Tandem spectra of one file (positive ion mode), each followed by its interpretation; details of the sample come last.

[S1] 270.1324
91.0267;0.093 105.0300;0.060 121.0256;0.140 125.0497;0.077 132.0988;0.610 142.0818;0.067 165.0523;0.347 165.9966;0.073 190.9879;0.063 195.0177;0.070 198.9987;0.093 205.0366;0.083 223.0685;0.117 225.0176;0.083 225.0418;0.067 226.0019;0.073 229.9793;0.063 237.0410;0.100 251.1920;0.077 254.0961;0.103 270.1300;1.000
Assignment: Composition C13H20NO5+; not identified further. This scan alone may not settle the call. RT = 0.9 min

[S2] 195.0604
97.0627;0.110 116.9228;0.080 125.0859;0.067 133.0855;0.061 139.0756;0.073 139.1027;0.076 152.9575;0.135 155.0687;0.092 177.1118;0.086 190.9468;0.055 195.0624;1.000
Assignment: Ion formula probably C8H12NaO4+. This scan alone may not settle the call. RT = 1.9 min

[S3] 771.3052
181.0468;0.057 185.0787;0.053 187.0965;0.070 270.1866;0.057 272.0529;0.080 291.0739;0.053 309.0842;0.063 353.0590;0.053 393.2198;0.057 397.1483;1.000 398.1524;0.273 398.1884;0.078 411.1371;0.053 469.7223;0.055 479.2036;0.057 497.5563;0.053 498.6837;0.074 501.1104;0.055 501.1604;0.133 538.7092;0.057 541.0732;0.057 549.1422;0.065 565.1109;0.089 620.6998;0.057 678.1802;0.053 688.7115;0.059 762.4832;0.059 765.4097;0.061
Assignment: Composition C34H52NaO18+; not identified further. This scan alone may not settle the call. RT = 2.3 min.
Peak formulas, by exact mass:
- 187.0965: C9H15O4+
- 479.2036: C19H36NaO12+
- 501.1104: C17H25O17+
- 541.0732: C20H22NaO16+

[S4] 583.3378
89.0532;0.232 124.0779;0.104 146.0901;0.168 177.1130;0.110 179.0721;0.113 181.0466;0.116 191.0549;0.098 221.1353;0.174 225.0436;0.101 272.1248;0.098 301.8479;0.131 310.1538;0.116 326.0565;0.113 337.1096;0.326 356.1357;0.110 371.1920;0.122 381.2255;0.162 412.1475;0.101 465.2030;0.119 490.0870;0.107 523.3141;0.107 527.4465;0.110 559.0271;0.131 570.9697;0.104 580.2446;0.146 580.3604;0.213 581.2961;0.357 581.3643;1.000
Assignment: Mass differences fit C2H4O2 to 523.3141. Low-mass fragments fit 146.0901 C5H12N3O2+. RT = 3.3 min

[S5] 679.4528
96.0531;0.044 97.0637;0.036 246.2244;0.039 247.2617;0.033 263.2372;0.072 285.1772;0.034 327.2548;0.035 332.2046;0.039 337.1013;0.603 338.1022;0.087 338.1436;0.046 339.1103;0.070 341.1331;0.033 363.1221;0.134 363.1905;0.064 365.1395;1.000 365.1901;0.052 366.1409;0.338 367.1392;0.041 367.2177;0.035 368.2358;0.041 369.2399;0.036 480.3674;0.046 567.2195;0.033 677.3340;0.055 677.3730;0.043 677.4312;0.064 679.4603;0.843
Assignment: Ion formula probably C33H68NaO12+. This ion alone may not settle the call. RT = 4.1 min

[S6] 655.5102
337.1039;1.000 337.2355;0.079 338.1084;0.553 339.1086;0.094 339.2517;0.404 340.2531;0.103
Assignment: Composition C36H72NaO8+; not identified further. RT = 4.2 min

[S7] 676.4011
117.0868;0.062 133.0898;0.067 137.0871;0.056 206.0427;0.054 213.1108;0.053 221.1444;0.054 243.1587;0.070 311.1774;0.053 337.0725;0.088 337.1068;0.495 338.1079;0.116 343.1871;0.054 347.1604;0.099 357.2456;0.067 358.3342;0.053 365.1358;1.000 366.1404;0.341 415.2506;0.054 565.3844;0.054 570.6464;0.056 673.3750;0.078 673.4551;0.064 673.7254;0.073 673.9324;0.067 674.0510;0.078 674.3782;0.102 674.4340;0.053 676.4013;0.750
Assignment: Formula candidates: C44H54NO5+ (score 0.16, explains 70%). RT = 4.4 min

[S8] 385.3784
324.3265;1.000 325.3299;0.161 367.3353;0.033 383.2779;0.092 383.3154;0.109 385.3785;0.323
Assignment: C23H49N2O2+; most likely C23H48N2O2 as [M+H]+. No structure assigned. This scan alone may not settle the call. RT = 5.3 min.
Structure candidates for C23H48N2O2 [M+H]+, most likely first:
- 31% N,N-dimethyl-3-(octadecanoylamino)propan-1-amine oxide, CCCCCCCCCCCCCCCCCC(=O)NCCC[N+](C)(C)[O-]
- 69% not listed
Peak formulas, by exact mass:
- 324.3265: C21H42NO+ loss of C2H7NO
- 385.3785: C23H49N2O2+ (precursor)

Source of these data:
Organism: Homo sapiens
Acquired on: maXis
Sample: clinical group: healthy; material: skin
Dataset: DrugMetabolism
Accession: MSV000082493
